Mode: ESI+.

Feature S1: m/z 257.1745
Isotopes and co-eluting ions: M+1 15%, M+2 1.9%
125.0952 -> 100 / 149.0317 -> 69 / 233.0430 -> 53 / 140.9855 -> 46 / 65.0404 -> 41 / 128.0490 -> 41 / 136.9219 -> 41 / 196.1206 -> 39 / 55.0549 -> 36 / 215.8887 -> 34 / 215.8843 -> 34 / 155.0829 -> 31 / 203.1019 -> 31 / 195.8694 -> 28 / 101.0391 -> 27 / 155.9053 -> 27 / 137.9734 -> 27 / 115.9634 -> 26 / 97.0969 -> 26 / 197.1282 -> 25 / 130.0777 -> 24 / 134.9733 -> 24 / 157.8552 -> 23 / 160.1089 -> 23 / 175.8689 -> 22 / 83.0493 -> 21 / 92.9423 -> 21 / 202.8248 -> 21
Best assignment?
Tentative composition C14H25O4+. The call may need more than this one scan. Some main peaks are unassigned, so the spectrum may be mixed. Retention time: 7.6 min. CE 15.

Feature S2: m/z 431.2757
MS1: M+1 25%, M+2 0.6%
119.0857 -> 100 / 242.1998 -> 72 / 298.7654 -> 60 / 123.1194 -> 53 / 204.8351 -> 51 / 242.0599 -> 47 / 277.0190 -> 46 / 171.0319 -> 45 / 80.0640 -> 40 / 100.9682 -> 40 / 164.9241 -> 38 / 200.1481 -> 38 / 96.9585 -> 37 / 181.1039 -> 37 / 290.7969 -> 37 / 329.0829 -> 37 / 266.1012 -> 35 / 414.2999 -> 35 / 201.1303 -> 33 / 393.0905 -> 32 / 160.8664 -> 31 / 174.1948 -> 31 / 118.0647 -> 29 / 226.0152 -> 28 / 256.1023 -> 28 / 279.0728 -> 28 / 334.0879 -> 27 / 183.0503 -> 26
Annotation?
Unknown. Retention time: 7.6 min. CE 15.

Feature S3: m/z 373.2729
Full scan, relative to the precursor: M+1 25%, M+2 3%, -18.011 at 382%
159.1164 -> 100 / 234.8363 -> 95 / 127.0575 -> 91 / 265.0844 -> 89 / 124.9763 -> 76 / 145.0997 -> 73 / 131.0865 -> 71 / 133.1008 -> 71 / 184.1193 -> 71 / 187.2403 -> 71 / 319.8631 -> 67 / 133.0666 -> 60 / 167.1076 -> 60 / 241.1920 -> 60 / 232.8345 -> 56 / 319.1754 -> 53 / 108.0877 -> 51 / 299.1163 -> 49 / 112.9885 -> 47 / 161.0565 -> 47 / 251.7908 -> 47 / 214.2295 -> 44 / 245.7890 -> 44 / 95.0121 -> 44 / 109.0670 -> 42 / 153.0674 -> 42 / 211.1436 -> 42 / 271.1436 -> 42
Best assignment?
Tentative composition C24H37O3+. Some main peaks are unassigned, so the spectrum may be mixed. Retention time: 7.6 min. CE 15.

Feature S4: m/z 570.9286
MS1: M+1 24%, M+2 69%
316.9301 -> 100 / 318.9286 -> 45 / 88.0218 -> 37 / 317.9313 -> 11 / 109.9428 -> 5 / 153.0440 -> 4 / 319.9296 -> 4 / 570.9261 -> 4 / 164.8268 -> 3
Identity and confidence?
Likely inorganic or metal-containing ion. Retention time: 7.7 min. CE 15.

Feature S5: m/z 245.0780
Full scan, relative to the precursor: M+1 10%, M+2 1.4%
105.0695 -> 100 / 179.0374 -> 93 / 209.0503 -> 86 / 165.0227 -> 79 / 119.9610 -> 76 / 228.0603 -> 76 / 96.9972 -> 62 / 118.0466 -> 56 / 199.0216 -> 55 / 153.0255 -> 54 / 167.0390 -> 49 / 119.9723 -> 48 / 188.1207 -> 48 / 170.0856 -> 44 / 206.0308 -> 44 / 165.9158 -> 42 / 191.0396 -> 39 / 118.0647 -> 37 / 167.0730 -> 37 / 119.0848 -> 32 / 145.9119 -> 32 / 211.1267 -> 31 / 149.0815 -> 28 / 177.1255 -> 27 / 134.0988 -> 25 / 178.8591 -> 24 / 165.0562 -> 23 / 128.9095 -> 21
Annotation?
Not annotated. Retention time: 7.7 min. CE 15.

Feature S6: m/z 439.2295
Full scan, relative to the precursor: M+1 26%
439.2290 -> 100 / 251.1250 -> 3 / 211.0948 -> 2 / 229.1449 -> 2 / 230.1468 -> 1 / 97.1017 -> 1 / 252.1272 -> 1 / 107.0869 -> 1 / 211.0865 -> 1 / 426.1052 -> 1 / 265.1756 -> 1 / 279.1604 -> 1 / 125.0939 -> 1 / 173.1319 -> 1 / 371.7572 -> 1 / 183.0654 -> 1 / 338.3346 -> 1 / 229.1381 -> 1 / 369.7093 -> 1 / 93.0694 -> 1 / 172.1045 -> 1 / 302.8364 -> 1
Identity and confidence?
No annotation. Retention time: 7.8 min. CE 15.

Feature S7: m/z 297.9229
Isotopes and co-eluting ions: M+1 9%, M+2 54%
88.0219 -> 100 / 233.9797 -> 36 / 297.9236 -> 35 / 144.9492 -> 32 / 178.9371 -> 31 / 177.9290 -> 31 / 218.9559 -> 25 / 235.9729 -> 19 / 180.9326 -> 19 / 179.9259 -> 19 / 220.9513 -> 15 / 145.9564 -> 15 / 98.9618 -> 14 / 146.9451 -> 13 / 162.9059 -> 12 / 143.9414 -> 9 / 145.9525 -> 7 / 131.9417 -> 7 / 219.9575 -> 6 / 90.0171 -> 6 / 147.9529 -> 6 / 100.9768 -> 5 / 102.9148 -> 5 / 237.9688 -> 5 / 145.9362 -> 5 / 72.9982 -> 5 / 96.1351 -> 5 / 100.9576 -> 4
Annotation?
Likely inorganic or metal-containing ion. Retention time: 7.9 min. CE 15.

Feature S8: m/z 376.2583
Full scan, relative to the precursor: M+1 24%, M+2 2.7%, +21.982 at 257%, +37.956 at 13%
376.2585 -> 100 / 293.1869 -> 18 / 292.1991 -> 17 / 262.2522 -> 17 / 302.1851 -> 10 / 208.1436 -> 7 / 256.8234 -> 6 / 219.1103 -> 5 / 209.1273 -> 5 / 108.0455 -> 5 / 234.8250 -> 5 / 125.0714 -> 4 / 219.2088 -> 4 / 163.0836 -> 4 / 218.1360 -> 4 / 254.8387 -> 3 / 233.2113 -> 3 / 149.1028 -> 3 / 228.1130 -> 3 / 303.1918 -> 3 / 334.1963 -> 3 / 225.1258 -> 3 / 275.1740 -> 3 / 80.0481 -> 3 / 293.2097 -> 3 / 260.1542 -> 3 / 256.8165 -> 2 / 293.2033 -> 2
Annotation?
Tentative composition C21H34N3O3+. This scan alone may not settle the call. Retention time: 7.9 min. CE 15.

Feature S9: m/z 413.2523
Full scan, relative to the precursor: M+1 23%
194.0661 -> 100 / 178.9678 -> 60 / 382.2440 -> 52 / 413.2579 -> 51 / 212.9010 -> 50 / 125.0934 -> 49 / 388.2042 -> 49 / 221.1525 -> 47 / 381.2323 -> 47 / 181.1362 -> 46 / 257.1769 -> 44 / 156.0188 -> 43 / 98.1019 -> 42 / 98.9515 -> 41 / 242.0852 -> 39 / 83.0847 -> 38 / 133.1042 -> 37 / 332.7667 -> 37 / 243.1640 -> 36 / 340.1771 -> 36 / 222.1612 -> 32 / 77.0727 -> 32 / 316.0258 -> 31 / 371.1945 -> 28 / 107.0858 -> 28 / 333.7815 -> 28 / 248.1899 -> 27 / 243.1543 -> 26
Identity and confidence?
No annotation. Retention time: 7.9 min. CE 15.

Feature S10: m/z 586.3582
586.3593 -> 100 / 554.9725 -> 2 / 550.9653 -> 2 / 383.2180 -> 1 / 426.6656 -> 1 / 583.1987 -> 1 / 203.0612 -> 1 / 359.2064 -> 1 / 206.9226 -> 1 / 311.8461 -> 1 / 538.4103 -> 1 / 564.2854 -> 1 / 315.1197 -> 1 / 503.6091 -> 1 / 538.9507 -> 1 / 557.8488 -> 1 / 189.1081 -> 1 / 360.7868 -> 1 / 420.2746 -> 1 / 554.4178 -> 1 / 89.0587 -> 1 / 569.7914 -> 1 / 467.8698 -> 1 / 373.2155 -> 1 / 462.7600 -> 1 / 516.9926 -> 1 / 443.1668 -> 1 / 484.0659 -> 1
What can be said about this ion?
Likely multiply charged ion. Another ion of the same compound would help confirm this. The spectrum may be mixed. Retention time: 7.9 min. CE 15.

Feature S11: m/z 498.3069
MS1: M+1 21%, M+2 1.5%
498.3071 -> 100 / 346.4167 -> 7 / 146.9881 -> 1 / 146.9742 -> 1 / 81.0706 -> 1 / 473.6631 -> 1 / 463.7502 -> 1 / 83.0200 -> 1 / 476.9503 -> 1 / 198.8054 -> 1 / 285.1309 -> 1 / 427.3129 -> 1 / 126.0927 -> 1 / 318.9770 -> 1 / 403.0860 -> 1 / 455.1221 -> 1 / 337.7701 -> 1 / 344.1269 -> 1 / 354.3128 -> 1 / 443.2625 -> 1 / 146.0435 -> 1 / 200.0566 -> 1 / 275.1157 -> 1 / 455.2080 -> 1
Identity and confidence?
Likely multiply charged ion. Another ion of the same compound would help confirm this. Retention time: 8.0 min. CE 15.

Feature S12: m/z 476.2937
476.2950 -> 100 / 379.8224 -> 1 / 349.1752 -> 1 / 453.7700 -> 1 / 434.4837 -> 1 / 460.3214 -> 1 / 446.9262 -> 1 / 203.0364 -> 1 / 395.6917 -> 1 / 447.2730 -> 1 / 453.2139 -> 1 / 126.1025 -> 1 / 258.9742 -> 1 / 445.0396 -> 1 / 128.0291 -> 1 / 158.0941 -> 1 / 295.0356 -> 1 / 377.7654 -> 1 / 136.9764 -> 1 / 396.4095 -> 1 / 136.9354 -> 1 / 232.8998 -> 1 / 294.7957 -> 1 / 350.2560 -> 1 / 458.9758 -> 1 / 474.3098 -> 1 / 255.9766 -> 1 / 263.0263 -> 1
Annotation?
Likely multiply charged ion. Another ion of the same compound would help confirm this. The spectrum may be mixed. Retention time: 8.0 min. CE 15.

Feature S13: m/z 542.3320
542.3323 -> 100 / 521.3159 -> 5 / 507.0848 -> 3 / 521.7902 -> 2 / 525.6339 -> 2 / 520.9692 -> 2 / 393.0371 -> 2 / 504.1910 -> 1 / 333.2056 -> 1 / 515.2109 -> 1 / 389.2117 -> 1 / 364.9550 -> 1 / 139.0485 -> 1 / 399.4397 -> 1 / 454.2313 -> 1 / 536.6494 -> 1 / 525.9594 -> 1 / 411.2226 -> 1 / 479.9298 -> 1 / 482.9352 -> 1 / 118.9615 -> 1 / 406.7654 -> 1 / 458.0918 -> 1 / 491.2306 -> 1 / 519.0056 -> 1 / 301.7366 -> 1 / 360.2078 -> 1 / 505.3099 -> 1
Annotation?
Likely multiply charged ion. Another ion of the same compound would help confirm this. The spectrum may be mixed. Retention time: 8.0 min. CE 15.

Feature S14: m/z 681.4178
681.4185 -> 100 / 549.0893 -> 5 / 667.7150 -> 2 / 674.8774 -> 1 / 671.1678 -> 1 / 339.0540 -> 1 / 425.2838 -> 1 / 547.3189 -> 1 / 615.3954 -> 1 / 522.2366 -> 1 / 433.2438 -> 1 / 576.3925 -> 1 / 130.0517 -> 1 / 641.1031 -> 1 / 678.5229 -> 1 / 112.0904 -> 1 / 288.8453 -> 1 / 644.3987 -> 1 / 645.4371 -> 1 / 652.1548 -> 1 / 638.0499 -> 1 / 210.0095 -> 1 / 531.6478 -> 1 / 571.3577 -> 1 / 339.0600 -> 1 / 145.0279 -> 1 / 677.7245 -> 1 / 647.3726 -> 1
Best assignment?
Likely multiply charged ion. Another ion of the same compound would help confirm this. The spectrum may be mixed. Retention time: 8.1 min. CE 15.

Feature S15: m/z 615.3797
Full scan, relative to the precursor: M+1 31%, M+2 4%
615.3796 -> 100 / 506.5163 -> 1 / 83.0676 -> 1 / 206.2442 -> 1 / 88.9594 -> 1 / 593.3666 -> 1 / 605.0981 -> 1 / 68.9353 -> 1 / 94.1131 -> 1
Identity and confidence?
Likely multiply charged ion. Another ion of the same compound would help confirm this. Retention time: 8.1 min. CE 15.

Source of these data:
Acquired on: Waters SYNAPT G2-S
